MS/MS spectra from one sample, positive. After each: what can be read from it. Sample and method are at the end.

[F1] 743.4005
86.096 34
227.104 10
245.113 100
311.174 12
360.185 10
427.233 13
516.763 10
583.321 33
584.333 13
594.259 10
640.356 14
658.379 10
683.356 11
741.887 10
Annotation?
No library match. No formula scored well. Low-mass fragments fit 86.096 C5H12N+. Elutes at 189 s.

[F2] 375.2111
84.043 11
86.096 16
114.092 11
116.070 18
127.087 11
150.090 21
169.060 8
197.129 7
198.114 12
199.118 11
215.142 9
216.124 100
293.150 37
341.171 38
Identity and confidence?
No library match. No formula scored well. Low-mass fragments fit 169.060 C7H9N2O3+, 127.087 C6H11N2O+, 116.070 C5H10NO2+, 114.092 C6H12NO+, 86.096 C5H12N+. Elutes at 106 s.

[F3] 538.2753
86.096 28 C5H12N+
91.054 16 C7H7+
116.070 36 C5H10NO2+
120.081 77 C8H10N+
128.106 43 C7H14NO+
162.092 68 C10H12NO+
212.130 18 C14H16N2+•
229.158 20 C16H21O+
233.163 21
246.113 26 C14H16NO3+
265.125 16
275.174 100 C16H23N2O2+
276.175 37
303.166 16
Identity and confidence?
C26H40N3O9+; most likely C26H39N3O9 as [M+H]+. No structure assigned. Likely class: Carboxylic acids and derivatives. This scan alone may not settle the call. Elutes at 191 s.

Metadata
Source: Prevotella bivia
Instrument: maXis
Strain: Prevotella bivia DNF00650
Extract: methanol
Medium: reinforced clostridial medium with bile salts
Time: 72 h anaerobic incubation
Material: bacterial culture
Method: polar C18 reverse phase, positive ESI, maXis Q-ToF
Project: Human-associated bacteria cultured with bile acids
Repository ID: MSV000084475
